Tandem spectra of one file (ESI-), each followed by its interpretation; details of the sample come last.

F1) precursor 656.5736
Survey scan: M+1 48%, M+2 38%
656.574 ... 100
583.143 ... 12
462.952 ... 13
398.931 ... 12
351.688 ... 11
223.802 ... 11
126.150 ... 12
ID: Likely inorganic or metal-containing ion. (p = 0.65). Retention 9.9 min. Energy setting: 35.

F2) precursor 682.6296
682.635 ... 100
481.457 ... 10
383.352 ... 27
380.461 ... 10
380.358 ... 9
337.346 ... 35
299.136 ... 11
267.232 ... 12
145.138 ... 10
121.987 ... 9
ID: The ion is C42H84NO5-. Class: Sphingolipids. A better scan would help confirm this. (p = 0.95) The spectrum may be mixed. Retention 9.9 min. Energy setting: 35.
Peak assignments: 682.635: C42H84NO5- precursor | 481.457: C31H61O3- | 383.352: C24H47O3- | 337.346: C23H45O- | 267.232: C17H31O2-

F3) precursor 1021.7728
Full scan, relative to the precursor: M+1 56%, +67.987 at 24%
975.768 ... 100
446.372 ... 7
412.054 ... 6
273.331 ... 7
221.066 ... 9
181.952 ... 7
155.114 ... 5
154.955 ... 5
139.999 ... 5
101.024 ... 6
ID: Tentative composition C56H109O15-. (p = 0.71). Retention 9.9 min. Energy setting: 35.
Peak assignments: 975.768: C55H107O13- loss of CH2O2 | 221.066: C8H13O7- | 101.024: C4H5O3-

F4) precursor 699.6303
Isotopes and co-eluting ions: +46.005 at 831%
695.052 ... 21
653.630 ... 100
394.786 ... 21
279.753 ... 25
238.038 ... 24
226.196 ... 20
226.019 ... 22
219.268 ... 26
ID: Tentative composition C42H84NO6-. The selected precursor is its M+1 isotope peak. Retention 9.9 min. Energy setting: 35.

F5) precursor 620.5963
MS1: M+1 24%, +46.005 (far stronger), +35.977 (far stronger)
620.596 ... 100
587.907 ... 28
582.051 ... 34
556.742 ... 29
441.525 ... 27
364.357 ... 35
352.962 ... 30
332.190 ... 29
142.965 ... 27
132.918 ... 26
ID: The ion is C40H78NO3-. A better scan would help confirm this. Much of the strong signal is not assigned to this ion. Retention 9.9 min. Energy setting: 35.

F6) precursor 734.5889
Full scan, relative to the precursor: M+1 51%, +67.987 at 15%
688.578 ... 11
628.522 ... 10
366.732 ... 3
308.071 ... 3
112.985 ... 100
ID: Tentative composition C42H81NNaO7-. Another ion of the same compound would help confirm this. (p = 0.72). Retention 9.9 min. Energy setting: 35.
Peak assignments: 688.578: C41H79NNaO5- loss of CH2O2 | 628.522: C38H71NNaO4- loss of C4H10O3 | 112.985: C2H2NaO4-

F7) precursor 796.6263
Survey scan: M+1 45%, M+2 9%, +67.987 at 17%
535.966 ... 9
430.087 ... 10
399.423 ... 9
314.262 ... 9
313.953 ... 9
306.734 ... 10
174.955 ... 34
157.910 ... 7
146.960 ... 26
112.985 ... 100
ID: Tentative composition C44H87NNaO9-. Another ion of the same compound would help confirm this. (p = 0.74). Retention 9.9 min. Energy setting: 35.
Peak assignments: 399.423: C26H55O2- | 112.985: C2H2NaO4-

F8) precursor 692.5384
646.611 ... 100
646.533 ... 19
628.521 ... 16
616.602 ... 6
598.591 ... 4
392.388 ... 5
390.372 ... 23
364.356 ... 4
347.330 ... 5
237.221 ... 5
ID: Likely inorganic or metal-containing ion. A better scan would help confirm this. (p = 0.78) The spectrum may be mixed. Retention 9.9 min. Energy setting: 35.

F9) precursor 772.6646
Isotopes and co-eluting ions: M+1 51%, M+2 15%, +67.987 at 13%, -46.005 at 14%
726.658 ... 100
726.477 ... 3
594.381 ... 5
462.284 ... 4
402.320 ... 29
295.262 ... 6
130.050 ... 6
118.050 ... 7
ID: Tentative composition C45H90NO8-. Class: Sphingolipids. (p = 0.89). Retention 10.0 min. Energy setting: 35.
Peak assignments: 726.658: C44H88NO6- loss of CH2O2 | 402.320: C22H44NO5- | 295.262: C19H35O2- | 130.050: C5H8NO3- | 118.050: C4H8NO3-

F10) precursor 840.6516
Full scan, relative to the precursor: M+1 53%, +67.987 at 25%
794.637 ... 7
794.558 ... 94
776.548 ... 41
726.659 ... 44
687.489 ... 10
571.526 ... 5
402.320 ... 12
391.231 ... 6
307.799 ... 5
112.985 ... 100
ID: Tentative composition C46H91NNaO10-. Another ion of the same compound would help confirm this. (p = 0.87). Retention 10.0 min. Energy setting: 35.
Peak assignments: 726.659: C44H88NO6- loss of C2H3NaO4 | 571.526: C35H71O5- | 402.320: C22H44NO5- | 112.985: C2H2NaO4-

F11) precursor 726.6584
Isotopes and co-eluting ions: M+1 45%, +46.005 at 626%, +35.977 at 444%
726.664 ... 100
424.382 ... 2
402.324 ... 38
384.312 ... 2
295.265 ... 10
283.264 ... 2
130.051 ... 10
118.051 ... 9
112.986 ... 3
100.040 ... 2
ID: Tentative composition C44H88NO6-. Class: Sphingolipids. Another ion of the same compound would help confirm this. (p = 0.87). Retention 10.0 min. Energy setting: 35.
Peak assignments: 726.664: C44H88NO6- precursor | 424.382: C26H50NO3- | 402.324: C22H44NO5- | 384.312: C22H42NO4- | 295.265: C19H35O2- | 283.264: C18H35O2- | 130.051: C5H8NO3- | 118.051: C4H8NO3- | 100.040: C4H6NO2-

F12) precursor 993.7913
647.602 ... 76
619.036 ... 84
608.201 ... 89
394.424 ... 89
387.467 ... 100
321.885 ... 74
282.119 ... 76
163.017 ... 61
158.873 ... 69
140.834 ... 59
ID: Tentative composition C66H105O6-. A better scan would help confirm this. Much of the strong signal is not assigned to this ion. Retention 10.0 min. Energy setting: 35.

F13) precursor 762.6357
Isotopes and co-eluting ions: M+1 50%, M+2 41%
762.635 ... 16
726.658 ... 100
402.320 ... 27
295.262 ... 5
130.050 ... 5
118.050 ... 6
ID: A weak lead: Cer 44:0;O5, C44H89NO6, [M+Cl]-. (p = 0.64). Retention 10.0 min. Energy setting: 35.
Peak assignments: 762.635: C44H89ClNO6- precursor | 726.658: C44H88NO6- loss of HCl | 402.320: C22H44NO5- | 295.262: C19H35O2- | 130.050: C5H8NO3- | 118.050: C4H8NO3-

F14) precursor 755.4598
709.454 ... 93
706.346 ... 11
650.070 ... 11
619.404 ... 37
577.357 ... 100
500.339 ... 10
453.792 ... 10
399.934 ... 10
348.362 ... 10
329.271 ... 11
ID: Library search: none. No formula scored well. Precursor loses CH2O2 to 709.454. The spectrum may be mixed. Retention 10.0 min. Energy setting: 35.

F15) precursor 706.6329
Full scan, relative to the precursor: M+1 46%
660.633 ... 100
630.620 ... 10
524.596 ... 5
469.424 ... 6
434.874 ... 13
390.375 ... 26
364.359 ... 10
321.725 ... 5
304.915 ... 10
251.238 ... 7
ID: A weak lead: Cer 43:2;O2, C43H83NO3, [M+HCOO]-. (p = 0.64). Retention 10.0 min. Energy setting: 35.
Peak assignments: 660.633: C43H82NO3- loss of CH2O2 | 630.620: C42H80NO2- loss of C2H4O3 | 469.424: C29H57O4- | 390.375: C26H48NO- | 364.359: C24H46NO- | 251.238: C17H31O-

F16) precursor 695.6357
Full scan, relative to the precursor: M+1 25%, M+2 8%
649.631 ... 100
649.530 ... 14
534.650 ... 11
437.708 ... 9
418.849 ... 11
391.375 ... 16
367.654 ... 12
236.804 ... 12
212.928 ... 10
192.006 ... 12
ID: Likely inorganic or metal-containing ion. (p = 0.65). Retention 10.1 min. Energy setting: 35.

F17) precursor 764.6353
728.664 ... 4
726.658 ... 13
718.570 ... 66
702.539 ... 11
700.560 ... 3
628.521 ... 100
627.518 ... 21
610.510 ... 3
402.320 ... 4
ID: Tentative composition C44H87NNaO7-. Another ion of the same compound would help confirm this. (p = 0.77) The spectrum may be mixed. Retention 10.1 min. Energy setting: 35.

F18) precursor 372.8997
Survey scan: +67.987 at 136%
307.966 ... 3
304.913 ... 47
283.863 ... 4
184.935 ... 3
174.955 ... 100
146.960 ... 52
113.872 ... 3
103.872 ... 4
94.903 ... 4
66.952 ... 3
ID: Likely inorganic or metal-containing ion. (p = 0.80). Retention 10.1 min. Energy setting: 35.

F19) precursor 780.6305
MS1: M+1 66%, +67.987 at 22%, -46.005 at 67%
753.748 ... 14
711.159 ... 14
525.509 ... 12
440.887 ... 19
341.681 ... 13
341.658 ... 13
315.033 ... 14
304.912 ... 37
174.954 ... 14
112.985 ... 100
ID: The ion is C44H87NNaO8-. Another ion of the same compound would help confirm this. Much of the strong signal is not assigned to this ion. Retention 10.2 min. Energy setting: 35.

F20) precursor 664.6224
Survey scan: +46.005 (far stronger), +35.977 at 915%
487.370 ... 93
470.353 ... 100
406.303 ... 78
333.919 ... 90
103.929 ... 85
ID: The ion is C42H82NO4-. Another ion of the same compound would help confirm this. Much of the strong signal is not assigned to this ion. Retention 10.2 min. Energy setting: 35.

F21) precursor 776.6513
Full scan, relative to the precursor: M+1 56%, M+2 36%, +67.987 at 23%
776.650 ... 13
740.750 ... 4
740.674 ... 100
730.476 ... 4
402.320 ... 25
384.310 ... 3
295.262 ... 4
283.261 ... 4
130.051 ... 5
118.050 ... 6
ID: A weak lead: Cer 45:0;O5, C45H91NO6, [M+Cl]-. (p = 0.62). Retention 10.2 min. Energy setting: 35.
Peak assignments: 776.650: C45H91ClNO6- precursor | 740.674: C45H90NO6- loss of HCl | 402.320: C22H44NO5- | 130.051: C5H8NO3- | 118.050: C4H8NO3-

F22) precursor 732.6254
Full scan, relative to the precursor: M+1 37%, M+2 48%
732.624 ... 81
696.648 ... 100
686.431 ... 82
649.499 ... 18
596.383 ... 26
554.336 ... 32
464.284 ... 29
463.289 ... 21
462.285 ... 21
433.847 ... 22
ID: The ion is C43H87ClNO5-. A better scan would help confirm this. Much of the strong signal is not assigned to this ion. Retention 10.2 min. Energy setting: 35.

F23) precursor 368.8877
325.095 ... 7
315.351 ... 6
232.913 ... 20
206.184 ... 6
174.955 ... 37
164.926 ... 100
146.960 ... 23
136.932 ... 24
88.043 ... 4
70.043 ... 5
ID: Likely inorganic or metal-containing ion. (p = 0.80) The spectrum may be mixed. Retention 10.2 min. Energy setting: 35.

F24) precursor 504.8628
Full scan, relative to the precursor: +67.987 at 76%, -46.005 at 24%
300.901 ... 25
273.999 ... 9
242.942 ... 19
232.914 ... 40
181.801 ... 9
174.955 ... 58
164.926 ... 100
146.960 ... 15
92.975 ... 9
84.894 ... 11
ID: Likely inorganic or metal-containing ion. (p = 0.80). Retention 10.3 min. Energy setting: 35.

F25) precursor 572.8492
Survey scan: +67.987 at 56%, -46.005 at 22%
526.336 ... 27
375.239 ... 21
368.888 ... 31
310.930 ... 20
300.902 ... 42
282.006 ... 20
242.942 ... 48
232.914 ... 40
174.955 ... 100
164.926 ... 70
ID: Likely inorganic or metal-containing ion. (p = 0.80). Retention 10.3 min. Energy setting: 35.

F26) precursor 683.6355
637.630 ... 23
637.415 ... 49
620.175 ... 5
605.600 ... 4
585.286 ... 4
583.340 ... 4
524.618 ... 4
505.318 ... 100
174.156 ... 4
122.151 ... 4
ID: Tentative composition C42H84NO5-. The selected precursor is its M+1 isotope peak. The spectrum may be mixed. Retention 10.3 min. Energy setting: 35.

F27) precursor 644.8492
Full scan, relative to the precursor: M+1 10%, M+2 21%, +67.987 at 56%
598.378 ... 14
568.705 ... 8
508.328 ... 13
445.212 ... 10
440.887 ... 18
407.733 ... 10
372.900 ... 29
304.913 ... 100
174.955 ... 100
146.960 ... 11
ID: Likely inorganic or metal-containing ion. (p = 0.80). Retention 10.3 min. Energy setting: 35.

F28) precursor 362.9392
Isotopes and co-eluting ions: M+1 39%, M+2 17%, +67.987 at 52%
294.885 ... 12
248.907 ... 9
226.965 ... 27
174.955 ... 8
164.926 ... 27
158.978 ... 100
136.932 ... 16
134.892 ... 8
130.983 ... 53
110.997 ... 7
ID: Likely inorganic or metal-containing ion. (p = 0.80). Retention 10.3 min. Energy setting: 35.

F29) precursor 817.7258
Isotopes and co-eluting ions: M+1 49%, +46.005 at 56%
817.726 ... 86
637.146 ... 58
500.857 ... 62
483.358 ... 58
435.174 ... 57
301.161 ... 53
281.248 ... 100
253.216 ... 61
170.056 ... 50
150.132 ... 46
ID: Tentative composition C52H97O6-. A better scan would help confirm this. Much of the strong signal is not assigned to this ion. Retention 10.3 min. Energy setting: 35.

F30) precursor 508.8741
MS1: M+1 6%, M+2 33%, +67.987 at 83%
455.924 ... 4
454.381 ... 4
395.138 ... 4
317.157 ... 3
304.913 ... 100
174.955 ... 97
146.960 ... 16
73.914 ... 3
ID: Likely inorganic or metal-containing ion. (p = 0.80). Retention 10.4 min. Energy setting: 35.

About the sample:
Source: Homo sapiens
MS platform: Obitrap ID-X Tribrid
Decomposition stage: Skeletonised
Material: tibial bone
Clinical group: deceased body donor
Time: 834 days post-mortem
Method: HILIC, negative ESI, metabolomics
Dataset: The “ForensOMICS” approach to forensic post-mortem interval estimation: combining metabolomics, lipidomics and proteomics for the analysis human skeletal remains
